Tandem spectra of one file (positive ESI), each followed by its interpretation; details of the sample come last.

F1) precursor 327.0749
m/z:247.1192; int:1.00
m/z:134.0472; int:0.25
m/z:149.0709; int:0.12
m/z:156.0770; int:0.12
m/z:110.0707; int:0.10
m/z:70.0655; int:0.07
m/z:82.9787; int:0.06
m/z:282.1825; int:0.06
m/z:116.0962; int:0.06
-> Ion formula probably C12H15N4O5S+. Estimated probability 0.68. Eluted at 1.6 min.
Peak formulas, by exact mass: 247.1192 = C12H15N4O2+ loss of SO3 | 156.0770 = C6H10N3O2+ | 149.0709 = C8H9N2O+ | 134.0472 = C7H6N2O+• | 110.0707 = C5H8N3+ | 82.9787 = H3O3S+ | 70.0655 = C4H8N+

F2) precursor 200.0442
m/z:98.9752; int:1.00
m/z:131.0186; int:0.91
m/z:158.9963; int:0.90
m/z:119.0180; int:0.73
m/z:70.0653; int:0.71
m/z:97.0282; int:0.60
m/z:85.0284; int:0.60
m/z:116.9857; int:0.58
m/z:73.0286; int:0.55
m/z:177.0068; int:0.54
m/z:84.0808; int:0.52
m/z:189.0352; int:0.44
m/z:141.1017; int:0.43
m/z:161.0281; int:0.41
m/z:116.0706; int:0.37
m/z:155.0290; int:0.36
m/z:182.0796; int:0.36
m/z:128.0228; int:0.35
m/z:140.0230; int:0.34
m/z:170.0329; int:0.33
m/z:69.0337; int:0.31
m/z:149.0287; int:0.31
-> Mass differences fit CH2O to 170.0329, C2H4O2 to 140.0230. Small ions: 97.0282 C5H5O2+, 69.0337 C4H5O+. No confident formula. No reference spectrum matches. Eluted at 0.3 min.

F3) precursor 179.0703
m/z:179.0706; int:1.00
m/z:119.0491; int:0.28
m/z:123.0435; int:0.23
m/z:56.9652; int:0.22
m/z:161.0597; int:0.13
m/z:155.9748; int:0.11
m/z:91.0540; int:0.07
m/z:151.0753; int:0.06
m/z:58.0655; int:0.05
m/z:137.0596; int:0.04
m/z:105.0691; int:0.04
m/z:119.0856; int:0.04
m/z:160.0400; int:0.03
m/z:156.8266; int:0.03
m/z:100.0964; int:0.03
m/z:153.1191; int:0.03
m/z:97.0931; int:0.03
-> Likely formula C10H10O3 ([M+H]+, ion C10H11O3+). Estimated probability 0.88. Eluted at 2.2 min.
Candidates for C10H10O3 [M+H]+, with the chance of each: 5,6-dihydroxy-2-methyl-2,3-dihydroinden-1-one, CC1Cc2cc(O)c(O)cc2C1=O: 17% | 3-(3,4-dihydroxyphenyl)-2-methylprop-2-enal, CC(C=O)=Cc1ccc(O)c(O)c1: 4% | 6,7-dihydroxy-3,4-dihydro-2H-naphthalen-1-one, O=C1CCCc2cc(O)c(O)cc21: 3% | other: 76%
Peak formulas, by exact mass: 179.0706 = C10H11O3+ precursor | 161.0597 = C10H9O2+ loss of H2O | 151.0753 = C9H11O2+ loss of CO | 137.0596 = C8H9O2+ loss of C2H2O | 123.0435 = C7H7O2+ loss of C3H4O | 119.0491 = C8H7O+ loss of C2H4O2 | 105.0691 = C8H9+ loss of C2H2O3 | 91.0540 = C7H7+ loss of C3H4O3

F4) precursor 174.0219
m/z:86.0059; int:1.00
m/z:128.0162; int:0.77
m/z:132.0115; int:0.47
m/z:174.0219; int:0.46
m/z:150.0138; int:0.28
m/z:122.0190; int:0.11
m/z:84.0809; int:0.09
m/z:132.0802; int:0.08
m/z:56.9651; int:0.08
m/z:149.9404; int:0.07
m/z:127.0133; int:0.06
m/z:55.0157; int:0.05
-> Likely formula C6H7NO3S ([M+H]+, ion C6H8NO3S+). Estimated probability 0.75. Eluted at 1.1 min.
Candidates for C6H7NO3S [M+H]+, with the chance of each: CC(=O)C1=NC(C(=O)O)CS1 (in silico): 21% | 7-oxo-4-thia-1-azabicyclo[3.2.0]heptane-2-carboxylic acid, O=C(O)C1CSC2CC(=O)N21: 7% | other: 72%
Peak formulas, by exact mass: 174.0219 = C6H8NO3S+ precursor | 132.0115 = C4H6NO2S+ loss of C2H2O | 128.0162 = C5H6NOS+ loss of CH2O2 | 86.0059 = C3H4NS+ loss of C3H4O3

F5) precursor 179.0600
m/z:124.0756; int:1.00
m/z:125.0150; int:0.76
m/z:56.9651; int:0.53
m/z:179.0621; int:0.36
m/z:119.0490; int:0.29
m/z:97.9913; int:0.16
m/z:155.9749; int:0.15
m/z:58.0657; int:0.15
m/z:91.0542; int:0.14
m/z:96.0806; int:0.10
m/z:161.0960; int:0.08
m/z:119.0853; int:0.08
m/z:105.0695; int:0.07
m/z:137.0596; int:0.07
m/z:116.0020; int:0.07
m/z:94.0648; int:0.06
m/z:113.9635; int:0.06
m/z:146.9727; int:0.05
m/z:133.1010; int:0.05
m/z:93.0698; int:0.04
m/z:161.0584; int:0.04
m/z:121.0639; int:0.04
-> Small ions: 119.0853 C9H11+, 105.0695 C8H9+, 96.0806 C6H10N+, 58.0657 C3H8N+. No confident formula. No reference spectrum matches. Eluted at 2.5 min.

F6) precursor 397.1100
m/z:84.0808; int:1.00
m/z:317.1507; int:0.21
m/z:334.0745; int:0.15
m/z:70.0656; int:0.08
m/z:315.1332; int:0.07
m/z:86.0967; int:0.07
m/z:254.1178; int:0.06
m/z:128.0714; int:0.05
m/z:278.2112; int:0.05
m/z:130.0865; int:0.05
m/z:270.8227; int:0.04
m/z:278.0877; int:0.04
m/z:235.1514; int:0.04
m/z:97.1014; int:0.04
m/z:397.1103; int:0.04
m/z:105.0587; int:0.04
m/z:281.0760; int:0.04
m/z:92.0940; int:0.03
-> Small ions: 86.0967 C5H12N+, 84.0808 C5H10N+, 70.0656 C4H8N+. Often a marker: 84.0808 (lysine or pipecolate immonium); isomers are possible. No confident formula. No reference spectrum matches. Eluted at 2.8 min.

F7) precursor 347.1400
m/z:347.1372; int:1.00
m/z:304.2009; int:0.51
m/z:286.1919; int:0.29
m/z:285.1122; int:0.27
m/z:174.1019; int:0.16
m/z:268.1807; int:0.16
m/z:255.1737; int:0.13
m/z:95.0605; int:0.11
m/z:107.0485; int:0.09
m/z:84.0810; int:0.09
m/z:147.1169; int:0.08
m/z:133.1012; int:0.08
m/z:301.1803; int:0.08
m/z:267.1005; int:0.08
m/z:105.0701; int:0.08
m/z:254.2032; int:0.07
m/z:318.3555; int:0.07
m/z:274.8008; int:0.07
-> Small ions: 147.1169 C11H15+, 133.1012 C10H13+, 105.0701 C8H9+, 95.0605 C5H7N2+, 84.0810 C5H10N+. Often a marker: 84.0810 (lysine or pipecolate immonium); isomers are possible. No confident formula. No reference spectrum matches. Eluted at 3.3 min.

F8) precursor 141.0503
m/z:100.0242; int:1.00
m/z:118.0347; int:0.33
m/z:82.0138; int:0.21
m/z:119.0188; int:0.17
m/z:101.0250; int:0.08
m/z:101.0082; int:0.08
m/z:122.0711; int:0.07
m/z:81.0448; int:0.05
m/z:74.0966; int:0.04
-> Reads as magnesium adduct ion (MgC4H9N2O2+). Estimated probability 0.52. Eluted at 0.2 min.

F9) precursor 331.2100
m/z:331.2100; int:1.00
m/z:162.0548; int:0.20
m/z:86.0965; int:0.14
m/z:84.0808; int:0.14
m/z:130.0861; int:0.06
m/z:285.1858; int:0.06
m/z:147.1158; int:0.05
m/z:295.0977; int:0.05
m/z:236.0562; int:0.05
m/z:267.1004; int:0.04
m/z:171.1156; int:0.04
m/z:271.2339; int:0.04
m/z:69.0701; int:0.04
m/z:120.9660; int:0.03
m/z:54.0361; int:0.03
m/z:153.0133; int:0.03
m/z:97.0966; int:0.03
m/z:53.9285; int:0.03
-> Small ions: 130.0861 C6H12NO2+, 86.0965 C5H12N+, 84.0808 C5H10N+, 69.0701 C5H9+. Often a marker: 86.0965 (leucine or isoleucine immonium), 84.0808 (lysine or pipecolate immonium); isomers are possible. No confident formula. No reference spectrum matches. Eluted at 3.5 min.

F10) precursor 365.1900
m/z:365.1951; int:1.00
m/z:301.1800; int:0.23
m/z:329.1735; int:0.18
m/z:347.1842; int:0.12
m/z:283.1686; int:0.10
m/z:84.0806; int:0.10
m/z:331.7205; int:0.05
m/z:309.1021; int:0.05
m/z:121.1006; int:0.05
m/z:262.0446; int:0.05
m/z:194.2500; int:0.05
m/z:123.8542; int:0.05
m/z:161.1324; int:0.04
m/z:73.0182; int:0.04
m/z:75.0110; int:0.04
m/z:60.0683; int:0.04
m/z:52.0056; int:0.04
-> Small ions: 161.1324 C12H17+, 121.1006 C9H13+, 84.0806 C5H10N+. Often a marker: 84.0806 (lysine or pipecolate immonium); isomers are possible. No confident formula. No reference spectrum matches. Eluted at 3.1 min.

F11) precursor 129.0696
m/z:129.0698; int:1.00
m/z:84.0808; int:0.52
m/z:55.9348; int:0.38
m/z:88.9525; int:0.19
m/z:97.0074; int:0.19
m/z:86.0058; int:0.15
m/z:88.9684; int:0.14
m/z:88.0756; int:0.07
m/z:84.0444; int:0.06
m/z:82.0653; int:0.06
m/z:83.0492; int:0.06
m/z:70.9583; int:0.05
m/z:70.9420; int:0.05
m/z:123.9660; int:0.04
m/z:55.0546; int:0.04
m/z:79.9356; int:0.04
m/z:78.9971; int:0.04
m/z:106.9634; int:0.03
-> Small ions: 55.0546 C4H7+. No confident formula. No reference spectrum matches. Eluted at 3.4 min.

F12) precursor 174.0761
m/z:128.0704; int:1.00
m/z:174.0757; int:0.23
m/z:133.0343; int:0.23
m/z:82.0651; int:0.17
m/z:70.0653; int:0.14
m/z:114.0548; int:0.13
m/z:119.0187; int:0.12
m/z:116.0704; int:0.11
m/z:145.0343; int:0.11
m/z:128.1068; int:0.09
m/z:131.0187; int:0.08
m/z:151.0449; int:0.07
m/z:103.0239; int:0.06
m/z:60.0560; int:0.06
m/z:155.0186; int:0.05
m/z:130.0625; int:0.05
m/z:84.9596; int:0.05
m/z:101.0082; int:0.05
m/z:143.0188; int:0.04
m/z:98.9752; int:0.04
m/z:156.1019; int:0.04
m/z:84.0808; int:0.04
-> Likely formula C7H11NO4 ([M+H]+, ion C7H12NO4+). A better scan would help confirm this. Estimated probability 0.89. Eluted at 0.3 min.
Candidates for C7H11NO4 [M+H]+, with the chance of each: CC(=O)C(=O)NCCCC(=O)O (in silico): 12% | 2,6-Piperidinedicarboxylic acid, O=C(O)C1CCCC(C(=O)O)N1: 5% | other: 83%
Peak formulas, by exact mass: 174.0757 = C7H12NO4+ precursor | 128.0704 = C6H10NO2+ loss of CH2O2 | 116.0704 = C5H10NO2+ loss of C2H2O2 | 114.0548 = C5H8NO2+ loss of C2H4O2 | 82.0651 = C5H8N+ loss of C2H4O4 | 70.0653 = C4H8N+

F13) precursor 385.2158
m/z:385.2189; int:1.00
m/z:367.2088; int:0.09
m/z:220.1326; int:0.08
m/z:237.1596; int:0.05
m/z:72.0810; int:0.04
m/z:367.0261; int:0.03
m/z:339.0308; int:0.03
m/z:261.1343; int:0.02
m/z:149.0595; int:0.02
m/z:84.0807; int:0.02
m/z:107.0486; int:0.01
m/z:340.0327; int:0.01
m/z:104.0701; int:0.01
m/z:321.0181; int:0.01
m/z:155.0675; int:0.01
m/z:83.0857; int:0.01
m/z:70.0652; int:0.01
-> Small ions: 104.0701 C4H10NO2+, 84.0807 C5H10N+, 83.0857 C6H11+, 72.0810 C4H10N+, 70.0652 C4H8N+. Often a marker: 84.0807 (lysine or pipecolate immonium); isomers are possible. Candidate ion formulas, none certain: C15H33N2O9+ (76% of fragment height). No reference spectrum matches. Eluted at 3.4 min.

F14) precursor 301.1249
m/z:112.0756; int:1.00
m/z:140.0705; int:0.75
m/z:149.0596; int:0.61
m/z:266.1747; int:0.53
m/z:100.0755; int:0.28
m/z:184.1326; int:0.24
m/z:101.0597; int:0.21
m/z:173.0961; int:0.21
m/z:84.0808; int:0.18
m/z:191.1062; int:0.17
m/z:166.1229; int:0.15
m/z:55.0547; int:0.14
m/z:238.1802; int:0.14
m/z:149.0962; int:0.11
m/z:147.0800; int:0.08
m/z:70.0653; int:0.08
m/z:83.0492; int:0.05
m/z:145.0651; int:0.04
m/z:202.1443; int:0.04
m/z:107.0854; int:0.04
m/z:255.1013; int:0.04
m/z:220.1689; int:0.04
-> Small ions: 149.0962 C10H13O+, 101.0597 C5H9O2+, 100.0755 C5H10NO+, 84.0808 C5H10N+, 83.0492 C5H7O+, 70.0653 C4H8N+, 55.0547 C4H7+. Often a marker: 84.0808 (lysine or pipecolate immonium); isomers are possible. No confident formula. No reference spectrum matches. Eluted at 2.6 min.

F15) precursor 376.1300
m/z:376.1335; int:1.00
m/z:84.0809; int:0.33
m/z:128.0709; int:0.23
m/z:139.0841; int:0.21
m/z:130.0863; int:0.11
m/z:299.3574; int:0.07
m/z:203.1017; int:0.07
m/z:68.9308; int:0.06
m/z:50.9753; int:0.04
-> Small ions: 130.0863 C6H12NO2+, 128.0709 C6H10NO2+, 84.0809 C5H10N+. Often a marker: 84.0809 (lysine or pipecolate immonium); isomers are possible. Candidate ion formulas, none certain: C16H23N3NaO4S+ (75% of fragment height). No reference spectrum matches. Eluted at 0.6 min.

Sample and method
Organism or sample type: Mus musculus
MS platform: Q Exactive
Preparation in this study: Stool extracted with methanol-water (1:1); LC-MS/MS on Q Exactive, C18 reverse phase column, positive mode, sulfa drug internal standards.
Sample metadata: strain: C57BL/6N; time: surgery; method: C18 reverse phase, positive mode, Q Exactive; extract: methanol-water (1:1); treatment: MV; latitude and longitude as deposited: 42.06 N, 87.67 W; material: stool; sleep: ad libitum
Study: ONR Primary - Stool
Accession: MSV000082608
